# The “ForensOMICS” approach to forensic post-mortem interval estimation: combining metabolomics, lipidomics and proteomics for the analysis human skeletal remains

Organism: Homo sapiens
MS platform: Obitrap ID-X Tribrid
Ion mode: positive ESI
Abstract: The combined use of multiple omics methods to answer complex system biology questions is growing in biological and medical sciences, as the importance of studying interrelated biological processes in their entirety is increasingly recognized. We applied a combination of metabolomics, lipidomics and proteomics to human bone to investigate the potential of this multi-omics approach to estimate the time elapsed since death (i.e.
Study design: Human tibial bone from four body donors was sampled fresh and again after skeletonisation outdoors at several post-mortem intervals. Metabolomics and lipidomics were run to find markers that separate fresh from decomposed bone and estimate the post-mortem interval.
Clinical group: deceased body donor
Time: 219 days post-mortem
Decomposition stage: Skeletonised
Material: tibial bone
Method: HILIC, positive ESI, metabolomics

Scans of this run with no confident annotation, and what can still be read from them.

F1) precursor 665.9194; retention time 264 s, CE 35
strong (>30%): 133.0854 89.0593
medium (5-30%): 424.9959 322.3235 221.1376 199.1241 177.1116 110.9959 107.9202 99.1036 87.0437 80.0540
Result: Formula: undetermined. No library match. The spectrum may be mixed.

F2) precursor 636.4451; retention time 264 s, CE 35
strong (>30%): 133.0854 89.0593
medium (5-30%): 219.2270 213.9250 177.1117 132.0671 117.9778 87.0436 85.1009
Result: Formula candidates: C36H62NO8+, score 0.49. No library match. The spectrum may be mixed.

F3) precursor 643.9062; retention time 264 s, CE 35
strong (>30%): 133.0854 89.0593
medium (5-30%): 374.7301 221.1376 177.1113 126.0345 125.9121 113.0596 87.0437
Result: Formula: undetermined. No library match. The spectrum may be mixed.

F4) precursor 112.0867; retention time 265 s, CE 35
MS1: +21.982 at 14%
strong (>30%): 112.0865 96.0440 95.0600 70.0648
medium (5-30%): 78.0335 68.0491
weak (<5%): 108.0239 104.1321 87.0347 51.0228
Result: Ion C5H10N3+, likely [M+H]+ of C5H9N3; structure open. (p = 0.74).
Chance of each structure for C5H9N3 [M+H]+: 2,5-dihydropyrrole-1-carboximidamide, N=C(N)N1CC=CC1, p=0.29; 5-imino-3,4-dihydro-2H-pyridin-6-amine, N=C1CCCN=C1N, p=0.06; none of these, p=0.65
Peak formulas, by exact mass: 112.0865 C5H10N3+ precursor; 95.0600 C5H7N2+ (NH3 lost); 70.0648 C4H8N+ (CH2N2 lost); 68.0491 C4H6N+ (CH4N2 lost); 51.0228 C4H3+ (CH7N3 lost)

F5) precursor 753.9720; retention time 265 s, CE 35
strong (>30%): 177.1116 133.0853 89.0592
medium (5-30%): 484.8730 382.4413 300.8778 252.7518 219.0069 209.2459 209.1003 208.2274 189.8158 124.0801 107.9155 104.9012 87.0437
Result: Formula: undetermined. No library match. The spectrum may be mixed.

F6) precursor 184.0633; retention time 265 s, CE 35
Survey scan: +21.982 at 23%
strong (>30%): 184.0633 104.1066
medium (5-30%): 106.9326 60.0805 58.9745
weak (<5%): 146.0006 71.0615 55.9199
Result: Likely choline sulfate, C[N+](C)(C)CCOS(=O)(=O)[O-] (C5H13NO4S, [M+H]+). (p = 0.81).
Chance of each structure for C5H13NO4S [M+H]+: choline sulfate, C[N+](C)(C)CCOS(=O)(=O)[O-], p=0.81; none of these, p=0.19
Peak formulas, by exact mass: 184.0633 C5H14NO4S+ precursor; 104.1066 C5H14NO+ choline; 60.0805 C3H10N+ protonated trimethylamine

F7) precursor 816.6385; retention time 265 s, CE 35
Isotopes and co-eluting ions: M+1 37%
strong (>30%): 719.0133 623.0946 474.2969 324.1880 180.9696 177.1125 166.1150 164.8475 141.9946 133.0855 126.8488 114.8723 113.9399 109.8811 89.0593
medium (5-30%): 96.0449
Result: Best ion formula, uncertain: C42H90NO13+. Some main peaks are unassigned, so the spectrum may be mixed.

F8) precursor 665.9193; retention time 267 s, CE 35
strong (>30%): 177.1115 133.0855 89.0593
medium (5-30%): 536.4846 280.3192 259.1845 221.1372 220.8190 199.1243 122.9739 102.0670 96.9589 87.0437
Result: Formula: undetermined. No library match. The spectrum may be mixed.

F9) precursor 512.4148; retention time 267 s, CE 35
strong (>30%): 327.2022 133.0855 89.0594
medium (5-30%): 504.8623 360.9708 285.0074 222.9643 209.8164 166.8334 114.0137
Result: Ion C26H58NO8+, likely [M+NH4]+ of C26H54O8; structure open. The spectrum may be mixed.

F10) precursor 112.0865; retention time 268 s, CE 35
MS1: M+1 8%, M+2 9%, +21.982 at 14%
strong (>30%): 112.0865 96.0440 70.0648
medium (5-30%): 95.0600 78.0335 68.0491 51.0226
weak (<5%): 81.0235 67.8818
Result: Ion C5H10N3+, likely [M+H]+ of C5H9N3; structure open.

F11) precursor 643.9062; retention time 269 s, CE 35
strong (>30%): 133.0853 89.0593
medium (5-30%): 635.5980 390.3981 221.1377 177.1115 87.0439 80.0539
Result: Formula: undetermined. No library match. The spectrum may be mixed.

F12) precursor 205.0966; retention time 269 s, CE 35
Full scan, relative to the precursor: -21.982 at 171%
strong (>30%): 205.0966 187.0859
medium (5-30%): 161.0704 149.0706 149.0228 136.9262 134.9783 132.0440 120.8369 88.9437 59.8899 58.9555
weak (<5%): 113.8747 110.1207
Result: Best ion formula, uncertain: C11H13N2O2+. This spectrum alone may not be enough to confirm it. (p = 0.84).
Peak formulas, by exact mass: 205.0966 C11H13N2O2+ precursor; 187.0859 C11H11N2O+ (H2O lost); 161.0704 C9H9N2O+ (C2H4O lost); 149.0706 C8H9N2O+ (C3H4O lost); 132.0440 C8H6NO+ (C3H7NO lost)

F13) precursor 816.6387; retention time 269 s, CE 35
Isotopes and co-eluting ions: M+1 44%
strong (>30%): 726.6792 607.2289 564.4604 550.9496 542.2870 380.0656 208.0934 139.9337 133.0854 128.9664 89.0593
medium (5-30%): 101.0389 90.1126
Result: Best ion formula, uncertain: C42H90NO13+.

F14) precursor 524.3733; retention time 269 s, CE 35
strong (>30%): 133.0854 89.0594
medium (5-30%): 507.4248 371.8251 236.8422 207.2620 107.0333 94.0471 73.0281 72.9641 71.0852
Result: Formula: undetermined. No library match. The spectrum may be mixed.

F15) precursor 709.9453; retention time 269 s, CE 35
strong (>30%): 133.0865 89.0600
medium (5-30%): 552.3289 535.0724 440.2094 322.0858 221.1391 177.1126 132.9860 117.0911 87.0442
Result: Formula: undetermined. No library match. The spectrum may be mixed.

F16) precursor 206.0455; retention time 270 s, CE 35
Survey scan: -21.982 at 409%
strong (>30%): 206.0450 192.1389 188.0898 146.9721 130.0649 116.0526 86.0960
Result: Best ion formula, uncertain: C5H13NNaO4S+. (p = 0.66).
Chance of each structure for C5H13NO4S [M+Na]+: choline sulfate, C[N+](C)(C)CCOS(=O)(=O)[O-], p=0.44; none of these, p=0.56
Peak formulas, by exact mass: 206.0450 C5H13NNaO4S+ precursor; 146.9721 C2H4NaO4S+ (C3H9N lost); 86.0960 C5H12N+

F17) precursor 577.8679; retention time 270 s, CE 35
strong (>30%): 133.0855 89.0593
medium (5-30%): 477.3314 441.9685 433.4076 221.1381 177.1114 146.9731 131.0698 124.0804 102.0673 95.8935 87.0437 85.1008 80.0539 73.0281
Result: Formula: undetermined. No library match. The spectrum may be mixed.

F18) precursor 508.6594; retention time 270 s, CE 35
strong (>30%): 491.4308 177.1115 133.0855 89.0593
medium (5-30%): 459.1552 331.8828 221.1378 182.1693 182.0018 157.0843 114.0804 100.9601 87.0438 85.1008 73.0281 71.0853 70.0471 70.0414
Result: Formula: undetermined. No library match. The spectrum may be mixed.

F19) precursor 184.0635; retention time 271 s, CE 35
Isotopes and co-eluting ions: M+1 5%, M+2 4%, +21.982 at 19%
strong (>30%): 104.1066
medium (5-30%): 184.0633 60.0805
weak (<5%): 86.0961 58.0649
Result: Likely choline sulfate, C[N+](C)(C)CCOS(=O)(=O)[O-] (C5H13NO4S, [M+H]+). (p = 0.82).
Chance of each structure for C5H13NO4S [M+H]+: choline sulfate, C[N+](C)(C)CCOS(=O)(=O)[O-], p=0.82; none of these, p=0.18
Peak formulas, by exact mass: 184.0633 C5H14NO4S+ precursor; 104.1066 C5H14NO+ choline; 60.0805 C3H10N+ protonated trimethylamine

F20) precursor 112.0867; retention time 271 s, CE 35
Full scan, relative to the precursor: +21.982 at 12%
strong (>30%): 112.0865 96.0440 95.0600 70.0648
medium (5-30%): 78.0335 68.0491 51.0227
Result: Ion C5H10N3+, likely [M+H]+ of C5H9N3; structure open. (p = 0.74).
Chance of each structure for C5H9N3 [M+H]+: 2,5-dihydropyrrole-1-carboximidamide, N=C(N)N1CC=CC1, p=0.29; 5-imino-3,4-dihydro-2H-pyridin-6-amine, N=C1CCCN=C1N, p=0.06; none of these, p=0.65
Peak formulas, by exact mass: 112.0865 C5H10N3+ precursor; 95.0600 C5H7N2+ (NH3 lost); 70.0648 C4H8N+ (CH2N2 lost); 68.0491 C4H6N+ (CH4N2 lost); 51.0227 C4H3+ (CH7N3 lost)

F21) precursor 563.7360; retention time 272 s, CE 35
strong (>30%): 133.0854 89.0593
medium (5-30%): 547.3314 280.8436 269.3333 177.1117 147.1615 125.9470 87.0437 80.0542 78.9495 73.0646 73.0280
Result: Formula: undetermined. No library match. The spectrum may be mixed.

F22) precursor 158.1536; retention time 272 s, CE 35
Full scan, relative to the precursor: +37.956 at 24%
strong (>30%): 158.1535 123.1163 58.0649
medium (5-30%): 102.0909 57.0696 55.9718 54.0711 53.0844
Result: Likely 2,2,6,6-Tetramethyl-4-piperidinol, CC1(C)CC(O)CC(C)(C)N1 (C9H19NO, [M+H]+). (p = 0.75).
Chance of each structure for C9H19NO [M+H]+: 2,2,6,6-Tetramethyl-4-piperidinol, CC1(C)CC(O)CC(C)(C)N1, p=0.75; none of these, p=0.25
Peak formulas, by exact mass: 158.1535 C9H20NO+ precursor; 123.1163 C9H15+ (H2O + NH3 lost); 102.0909 C5H12NO+ (C4H8 lost); 58.0649 C3H8N+; 57.0696 C4H9+
